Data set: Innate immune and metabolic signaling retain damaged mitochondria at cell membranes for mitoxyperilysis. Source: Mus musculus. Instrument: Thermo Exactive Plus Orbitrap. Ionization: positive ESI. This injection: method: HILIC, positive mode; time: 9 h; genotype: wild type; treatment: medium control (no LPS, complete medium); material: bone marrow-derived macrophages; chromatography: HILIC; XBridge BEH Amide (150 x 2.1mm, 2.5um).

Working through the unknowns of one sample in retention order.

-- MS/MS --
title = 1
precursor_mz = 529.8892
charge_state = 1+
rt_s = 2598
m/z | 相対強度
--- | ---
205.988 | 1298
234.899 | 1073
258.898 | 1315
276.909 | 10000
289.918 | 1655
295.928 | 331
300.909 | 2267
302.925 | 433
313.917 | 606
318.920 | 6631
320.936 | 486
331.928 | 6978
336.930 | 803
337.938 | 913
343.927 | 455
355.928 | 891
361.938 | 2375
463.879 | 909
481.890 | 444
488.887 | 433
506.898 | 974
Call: Likely inorganic or metal-containing ion. Confidence 0.80.

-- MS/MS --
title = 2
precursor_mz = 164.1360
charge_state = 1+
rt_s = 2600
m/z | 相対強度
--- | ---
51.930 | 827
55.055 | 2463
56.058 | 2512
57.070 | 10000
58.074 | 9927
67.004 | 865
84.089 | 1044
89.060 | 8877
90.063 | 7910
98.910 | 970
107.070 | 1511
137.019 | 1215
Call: No confident match or formula.

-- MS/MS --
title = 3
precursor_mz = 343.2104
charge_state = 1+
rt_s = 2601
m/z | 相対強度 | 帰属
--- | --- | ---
57.070 | 1412 | C4H9+
111.008 | 670 | C5H3O3+
139.003 | 10000 | 
157.013 | 8501 | C6H5O5+
Call: [M+H]+ of C18H30O6; a weak lead is tributyl (Z)-prop-1-ene-1,2,3-tricarboxylate, CCCCOC(=O)C=C(CC(=O)OCCCC)C(=O)OCCCC or something close to it. Confidence 0.53.

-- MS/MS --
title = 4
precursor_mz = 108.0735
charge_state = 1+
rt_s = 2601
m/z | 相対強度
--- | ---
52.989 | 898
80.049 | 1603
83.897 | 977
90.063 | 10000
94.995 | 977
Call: Ion formula probably C4H11O3+. What was isolated is the M+1 isotope of that ion.

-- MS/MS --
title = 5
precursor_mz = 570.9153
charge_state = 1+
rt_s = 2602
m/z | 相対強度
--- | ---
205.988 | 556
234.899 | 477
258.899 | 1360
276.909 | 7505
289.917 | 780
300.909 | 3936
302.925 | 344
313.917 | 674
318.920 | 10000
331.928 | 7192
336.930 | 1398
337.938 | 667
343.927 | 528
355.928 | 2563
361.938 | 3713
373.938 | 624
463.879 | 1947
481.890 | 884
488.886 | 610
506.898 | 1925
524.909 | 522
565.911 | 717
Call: Likely inorganic or metal-containing ion. Confidence 0.80.

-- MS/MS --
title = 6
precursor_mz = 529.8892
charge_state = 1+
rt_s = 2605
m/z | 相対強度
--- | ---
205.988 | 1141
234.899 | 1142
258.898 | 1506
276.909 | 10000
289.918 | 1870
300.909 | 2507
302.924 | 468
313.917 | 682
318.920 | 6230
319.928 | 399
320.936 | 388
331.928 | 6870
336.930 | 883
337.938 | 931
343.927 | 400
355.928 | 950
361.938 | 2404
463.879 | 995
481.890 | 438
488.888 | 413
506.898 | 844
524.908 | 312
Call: Likely inorganic or metal-containing ion. Confidence 0.80.

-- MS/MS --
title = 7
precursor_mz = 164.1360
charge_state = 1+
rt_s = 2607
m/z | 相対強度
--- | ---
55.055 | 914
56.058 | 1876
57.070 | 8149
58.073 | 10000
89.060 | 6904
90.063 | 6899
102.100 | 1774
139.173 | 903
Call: Unknown.

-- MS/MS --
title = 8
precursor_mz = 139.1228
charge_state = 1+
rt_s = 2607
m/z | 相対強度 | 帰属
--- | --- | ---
57.070 | 52 | C4H9+ (C4H6N2 lost)
68.997 | 357 | 
83.060 | 278 | C4H7N2+ (C4H8 lost)
96.068 | 50 | 
98.096 | 52 | C6H12N+ (C2H3N lost)
111.008 | 236 | 
123.091 | 60 | C7H11N2+ (CH4 lost)
124.100 | 157 | 
139.123 | 10000 | C8H15N2+ (precursor)
Call: Ion formula probably C8H15N2+. Confidence 0.60.
Ranked candidates: 7% 5-tert-butyl-2-methyl-1H-imidazole, Cc1ncc(C(C)(C)C)[nH]1 as [M+H]+; 3% C4mim, CCCCn1cc[n+](C)c1 as [M]+; 90% not listed

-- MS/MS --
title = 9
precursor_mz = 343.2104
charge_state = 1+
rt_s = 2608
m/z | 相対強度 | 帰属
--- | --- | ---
57.070 | 1399 | C4H9+
111.008 | 587 | C5H3O3+
139.003 | 10000 | 
157.013 | 8809 | C6H5O5+
Call: [M+H]+ of C18H30O6; a weak lead is tributyl (Z)-prop-1-ene-1,2,3-tricarboxylate, CCCCOC(=O)C=C(CC(=O)OCCCC)C(=O)OCCCC or something close to it. Confidence 0.53.

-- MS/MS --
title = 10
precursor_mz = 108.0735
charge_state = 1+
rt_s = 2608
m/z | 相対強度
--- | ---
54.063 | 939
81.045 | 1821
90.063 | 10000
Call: Ion formula probably C4H11O3+. What was isolated is the M+1 isotope of that ion.

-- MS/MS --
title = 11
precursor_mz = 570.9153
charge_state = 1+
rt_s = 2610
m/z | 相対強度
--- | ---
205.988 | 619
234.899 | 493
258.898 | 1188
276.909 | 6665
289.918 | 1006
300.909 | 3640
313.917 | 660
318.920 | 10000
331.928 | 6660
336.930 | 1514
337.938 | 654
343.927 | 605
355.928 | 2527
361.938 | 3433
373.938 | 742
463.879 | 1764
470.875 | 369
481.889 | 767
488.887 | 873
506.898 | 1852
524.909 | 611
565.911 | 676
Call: Likely inorganic or metal-containing ion. Confidence 0.80.

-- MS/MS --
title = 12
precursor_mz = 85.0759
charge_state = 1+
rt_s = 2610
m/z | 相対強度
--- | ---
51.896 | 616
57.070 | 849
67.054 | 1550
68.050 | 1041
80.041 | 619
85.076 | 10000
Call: Ion formula probably C4H9N2+.

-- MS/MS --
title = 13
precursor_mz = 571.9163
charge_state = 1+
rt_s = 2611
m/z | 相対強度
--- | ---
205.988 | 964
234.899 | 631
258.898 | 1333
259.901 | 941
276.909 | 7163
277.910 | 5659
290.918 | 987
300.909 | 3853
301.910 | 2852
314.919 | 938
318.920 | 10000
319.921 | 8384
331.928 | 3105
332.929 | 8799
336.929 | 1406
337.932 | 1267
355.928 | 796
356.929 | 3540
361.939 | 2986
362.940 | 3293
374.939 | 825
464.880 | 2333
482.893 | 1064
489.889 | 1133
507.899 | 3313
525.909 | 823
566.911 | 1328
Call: Likely inorganic or metal-containing ion. Confidence 0.80.

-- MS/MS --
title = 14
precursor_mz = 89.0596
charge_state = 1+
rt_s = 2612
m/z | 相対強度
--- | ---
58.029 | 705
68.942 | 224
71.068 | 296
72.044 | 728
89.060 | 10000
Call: Ion formula probably C4H9O2+. This ion alone may not settle the call.

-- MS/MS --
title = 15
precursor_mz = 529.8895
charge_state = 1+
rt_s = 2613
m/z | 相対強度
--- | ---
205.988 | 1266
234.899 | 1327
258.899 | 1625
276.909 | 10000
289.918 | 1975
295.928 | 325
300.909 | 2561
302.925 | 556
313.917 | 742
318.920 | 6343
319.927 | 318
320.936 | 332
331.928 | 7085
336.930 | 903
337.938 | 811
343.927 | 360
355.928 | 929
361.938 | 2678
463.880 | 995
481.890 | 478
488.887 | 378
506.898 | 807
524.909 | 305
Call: Likely inorganic or metal-containing ion. Confidence 0.80.

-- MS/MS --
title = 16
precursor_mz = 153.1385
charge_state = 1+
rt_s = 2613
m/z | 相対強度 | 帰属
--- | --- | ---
67.054 | 53 | C5H7+ (C4H10N2 lost)
69.070 | 64 | C5H9+ (C4H8N2 lost)
79.054 | 61 | C6H7+ (C3H10N2 lost)
83.060 | 69 | C4H7N2+ (C5H10 lost)
93.070 | 255 | C7H9+ (C2H8N2 lost)
95.049 | 95 | 
95.086 | 80 | C7H11+ (C2H6N2 lost)
96.068 | 280 | 
107.086 | 261 | C8H11+ (CH6N2 lost)
109.101 | 67 | C8H13+ (CH4N2 lost)
111.081 | 320 | 
125.096 | 57 | 
135.080 | 191 | 
153.139 | 10000 | C9H17N2+ (precursor)
Call: Ion formula probably C9H17N2+. Confidence 0.71.
